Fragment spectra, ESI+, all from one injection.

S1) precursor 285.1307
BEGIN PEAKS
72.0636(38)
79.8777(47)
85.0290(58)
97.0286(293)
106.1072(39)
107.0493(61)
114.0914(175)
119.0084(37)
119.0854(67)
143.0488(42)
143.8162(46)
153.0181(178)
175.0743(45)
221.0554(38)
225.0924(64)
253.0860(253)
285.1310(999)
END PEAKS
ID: Fragments with one fitting formula: 143.0488 C10H7O+, 119.0854 C9H11+, 114.0914 C6H12NO+, 107.0493 C7H7O+, 85.0290 C4H5O2+. No formula scored well. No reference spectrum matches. Observed at 2.0 min.

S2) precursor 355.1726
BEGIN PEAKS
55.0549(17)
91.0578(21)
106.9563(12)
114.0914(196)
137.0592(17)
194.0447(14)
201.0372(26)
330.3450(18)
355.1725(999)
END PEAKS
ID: Fragments with one fitting formula: 114.0914 C6H12NO+. No formula scored well. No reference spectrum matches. Observed at 2.1 min.

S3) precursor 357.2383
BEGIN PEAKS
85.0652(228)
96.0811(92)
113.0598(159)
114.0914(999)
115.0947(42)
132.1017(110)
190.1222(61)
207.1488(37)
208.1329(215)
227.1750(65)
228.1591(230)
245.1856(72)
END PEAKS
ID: Fragments with one fitting formula: 132.1017 C6H14NO2+, 114.0914 C6H12NO+, 113.0598 C6H9O2+, 96.0811 C6H10N+, 85.0652 C5H9O+. No formula scored well. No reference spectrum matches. Observed at 2.0 min.

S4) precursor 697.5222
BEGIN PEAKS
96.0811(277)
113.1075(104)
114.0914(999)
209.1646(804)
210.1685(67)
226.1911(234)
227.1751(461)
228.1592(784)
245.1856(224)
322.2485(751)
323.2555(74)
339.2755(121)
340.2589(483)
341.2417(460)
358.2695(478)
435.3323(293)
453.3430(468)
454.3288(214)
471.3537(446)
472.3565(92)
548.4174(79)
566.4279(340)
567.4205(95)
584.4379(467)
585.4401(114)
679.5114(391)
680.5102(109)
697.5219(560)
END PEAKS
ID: Fragments with one fitting formula: 114.0914 C6H12NO+, 113.1075 C6H13N2+, 96.0811 C6H10N+. No formula scored well. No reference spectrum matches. Observed at 2.0 min.

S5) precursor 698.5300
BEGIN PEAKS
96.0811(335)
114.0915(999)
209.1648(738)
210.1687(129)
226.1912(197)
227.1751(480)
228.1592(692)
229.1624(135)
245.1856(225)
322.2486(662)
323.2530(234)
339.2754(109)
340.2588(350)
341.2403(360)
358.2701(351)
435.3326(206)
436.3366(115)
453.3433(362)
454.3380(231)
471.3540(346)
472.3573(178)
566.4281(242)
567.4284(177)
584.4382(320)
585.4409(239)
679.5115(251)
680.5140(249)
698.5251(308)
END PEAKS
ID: Fragments with one fitting formula: 114.0915 C6H12NO+, 96.0811 C6H10N+. No formula scored well. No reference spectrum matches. Observed at 2.0 min.

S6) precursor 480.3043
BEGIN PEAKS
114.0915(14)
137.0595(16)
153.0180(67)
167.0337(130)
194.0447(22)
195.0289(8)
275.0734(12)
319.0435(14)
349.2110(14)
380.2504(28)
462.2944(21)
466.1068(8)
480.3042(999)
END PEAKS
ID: Fragments with one fitting formula: 114.0915 C6H12NO+. No formula scored well. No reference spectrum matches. Observed at 2.0 min.

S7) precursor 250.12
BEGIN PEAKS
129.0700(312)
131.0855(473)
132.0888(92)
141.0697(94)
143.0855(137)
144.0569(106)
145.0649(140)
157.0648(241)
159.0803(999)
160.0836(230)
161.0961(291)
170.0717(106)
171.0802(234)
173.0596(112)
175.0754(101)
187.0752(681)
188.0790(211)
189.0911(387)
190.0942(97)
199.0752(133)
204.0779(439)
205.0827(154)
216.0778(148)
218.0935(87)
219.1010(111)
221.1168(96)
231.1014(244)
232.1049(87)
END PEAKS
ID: Fragments with one fitting formula: 143.0855 C11H11+, 141.0697 C11H9+, 131.0855 C10H11+, 129.0700 C10H9+. No formula scored well. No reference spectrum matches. Observed at 2.0 min.

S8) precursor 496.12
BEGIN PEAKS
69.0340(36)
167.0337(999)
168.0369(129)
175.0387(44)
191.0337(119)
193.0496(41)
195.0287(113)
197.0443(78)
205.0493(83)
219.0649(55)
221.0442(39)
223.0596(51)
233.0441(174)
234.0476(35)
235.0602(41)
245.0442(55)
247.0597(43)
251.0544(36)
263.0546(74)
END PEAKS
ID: No formula scored well. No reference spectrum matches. Observed at 2.0 min.

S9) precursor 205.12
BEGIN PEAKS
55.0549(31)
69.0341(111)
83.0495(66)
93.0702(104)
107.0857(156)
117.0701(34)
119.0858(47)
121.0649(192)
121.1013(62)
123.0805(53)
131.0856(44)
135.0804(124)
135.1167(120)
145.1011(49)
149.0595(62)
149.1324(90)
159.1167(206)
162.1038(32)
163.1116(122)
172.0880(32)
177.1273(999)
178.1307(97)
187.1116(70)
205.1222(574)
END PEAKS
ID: Fragments with one fitting formula: 163.1116 C11H15O+, 149.1324 C11H17+, 135.0804 C9H11O+, 123.0805 C8H11O+, 107.0857 C8H11+, 93.0702 C7H9+, 83.0495 C5H7O+, 69.0341 C4H5O+. No formula scored well. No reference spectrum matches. Observed at 2.0 min.

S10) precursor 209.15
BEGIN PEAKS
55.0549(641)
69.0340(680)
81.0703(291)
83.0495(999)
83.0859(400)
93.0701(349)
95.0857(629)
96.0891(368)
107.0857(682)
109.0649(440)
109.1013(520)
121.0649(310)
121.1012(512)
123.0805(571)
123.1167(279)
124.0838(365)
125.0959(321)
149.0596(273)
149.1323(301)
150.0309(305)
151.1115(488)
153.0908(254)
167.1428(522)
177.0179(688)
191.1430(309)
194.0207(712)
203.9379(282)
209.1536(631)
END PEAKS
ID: Fragments with one fitting formula: 83.0859 C6H11+. No formula scored well. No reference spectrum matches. Observed at 2.0 min.

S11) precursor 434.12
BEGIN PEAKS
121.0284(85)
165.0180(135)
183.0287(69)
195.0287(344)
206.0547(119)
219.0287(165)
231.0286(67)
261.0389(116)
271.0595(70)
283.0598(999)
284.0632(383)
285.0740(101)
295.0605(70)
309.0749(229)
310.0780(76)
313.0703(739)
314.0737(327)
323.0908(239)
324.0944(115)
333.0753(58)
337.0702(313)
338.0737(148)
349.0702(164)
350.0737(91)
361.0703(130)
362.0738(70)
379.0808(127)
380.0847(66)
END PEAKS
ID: No formula scored well. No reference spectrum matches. Observed at 1.9 min.

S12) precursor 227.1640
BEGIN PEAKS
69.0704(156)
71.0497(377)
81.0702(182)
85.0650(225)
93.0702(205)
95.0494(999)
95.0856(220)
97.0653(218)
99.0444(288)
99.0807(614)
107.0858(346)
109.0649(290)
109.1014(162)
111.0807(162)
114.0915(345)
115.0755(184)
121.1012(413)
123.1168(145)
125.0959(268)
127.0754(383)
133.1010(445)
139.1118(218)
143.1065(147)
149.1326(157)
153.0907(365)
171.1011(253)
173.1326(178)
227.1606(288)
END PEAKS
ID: Fragments with one fitting formula: 149.1326 C11H17+, 143.1065 C8H15O2+, 139.1118 C9H15O+, 127.0754 C7H11O2+, 125.0959 C8H13O+, 115.0755 C6H11O2+, 111.0807 C7H11O+, 109.1014 C8H13+, 109.0649 C7H9O+, 107.0858 C8H11+, 99.0807 C6H11O+, 99.0444 C5H7O2+, 97.0653 C6H9O+, 95.0856 C7H11+, 95.0494 C6H7O+, 93.0702 C7H9+, 85.0650 C5H9O+, 81.0702 C6H9+, 71.0497 C4H7O+, 69.0704 C5H9+. No formula scored well. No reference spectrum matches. Observed at 2.0 min.

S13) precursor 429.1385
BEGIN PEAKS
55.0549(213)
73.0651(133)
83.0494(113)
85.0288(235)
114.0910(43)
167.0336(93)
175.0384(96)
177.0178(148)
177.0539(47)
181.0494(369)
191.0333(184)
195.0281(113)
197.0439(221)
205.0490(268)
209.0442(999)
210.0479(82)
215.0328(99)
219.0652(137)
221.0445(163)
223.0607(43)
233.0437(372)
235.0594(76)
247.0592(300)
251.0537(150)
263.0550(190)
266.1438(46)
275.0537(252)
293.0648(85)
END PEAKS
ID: Fragments with one fitting formula: 85.0288 C4H5O2+, 83.0494 C5H7O+, 73.0651 C4H9O+. No formula scored well. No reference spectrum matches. Observed at 2.1 min.

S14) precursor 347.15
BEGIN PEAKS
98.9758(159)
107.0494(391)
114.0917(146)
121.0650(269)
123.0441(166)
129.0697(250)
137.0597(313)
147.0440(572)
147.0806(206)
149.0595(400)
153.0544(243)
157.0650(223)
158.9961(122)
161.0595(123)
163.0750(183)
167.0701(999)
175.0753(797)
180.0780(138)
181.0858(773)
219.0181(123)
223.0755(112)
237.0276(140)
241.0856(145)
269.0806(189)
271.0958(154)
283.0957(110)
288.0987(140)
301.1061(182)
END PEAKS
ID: Fragments with one fitting formula: 153.0544 C8H9O3+, 129.0697 C10H9+, 123.0441 C7H7O2+, 121.0650 C8H9O+, 114.0917 C6H12NO+, 107.0494 C7H7O+. No formula scored well. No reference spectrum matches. Observed at 2.1 min.

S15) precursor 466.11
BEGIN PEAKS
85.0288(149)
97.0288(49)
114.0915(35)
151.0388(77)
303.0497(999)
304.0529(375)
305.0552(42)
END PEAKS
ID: Fragments with one fitting formula: 85.0288 C4H5O2+. No formula scored well. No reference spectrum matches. Observed at 2.0 min.

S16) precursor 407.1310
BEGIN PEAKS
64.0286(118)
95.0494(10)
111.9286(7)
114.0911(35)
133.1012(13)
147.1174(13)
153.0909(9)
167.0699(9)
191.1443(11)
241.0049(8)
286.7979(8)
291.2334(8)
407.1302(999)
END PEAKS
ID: Fragments with one fitting formula: 114.0911 C6H12NO+, 95.0494 C6H7O+. No formula scored well. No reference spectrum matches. Observed at 2.0 min.

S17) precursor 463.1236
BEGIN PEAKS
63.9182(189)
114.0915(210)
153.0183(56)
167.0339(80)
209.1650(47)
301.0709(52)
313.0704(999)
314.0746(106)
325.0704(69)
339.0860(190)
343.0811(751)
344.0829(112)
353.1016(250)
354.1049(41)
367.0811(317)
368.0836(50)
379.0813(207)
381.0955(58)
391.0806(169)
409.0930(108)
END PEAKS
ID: Fragments with one fitting formula: 114.0915 C6H12NO+. No formula scored well. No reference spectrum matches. Observed at 2.0 min.

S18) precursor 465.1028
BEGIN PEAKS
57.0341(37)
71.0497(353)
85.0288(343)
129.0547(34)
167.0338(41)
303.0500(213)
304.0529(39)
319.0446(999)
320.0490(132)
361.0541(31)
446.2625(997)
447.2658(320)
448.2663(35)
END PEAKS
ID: Fragments with one fitting formula: 85.0288 C4H5O2+, 71.0497 C4H7O+. No formula scored well. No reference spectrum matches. Observed at 1.9 min.

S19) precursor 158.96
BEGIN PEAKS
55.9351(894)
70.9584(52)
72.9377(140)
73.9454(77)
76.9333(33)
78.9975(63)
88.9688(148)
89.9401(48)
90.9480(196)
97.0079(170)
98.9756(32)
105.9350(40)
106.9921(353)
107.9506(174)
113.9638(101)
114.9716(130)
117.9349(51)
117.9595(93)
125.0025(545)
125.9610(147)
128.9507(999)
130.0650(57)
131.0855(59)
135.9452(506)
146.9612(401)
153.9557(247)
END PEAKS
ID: Likely inorganic or metal-containing ion. (p = 0.80). Observed at 2.0 min.

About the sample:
Source: Euphorbiaceae
Acquired on: Q-Exactive Plus
Preparation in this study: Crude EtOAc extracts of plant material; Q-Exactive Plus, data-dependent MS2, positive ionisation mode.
Run details: method: Q-Exactive Plus, ddMS2, positive mode; material: plant crude extract; extract: ethyl acetate; setting: New Caledonia
Project: New Caledonian Euphorbiaceae part1
Accession: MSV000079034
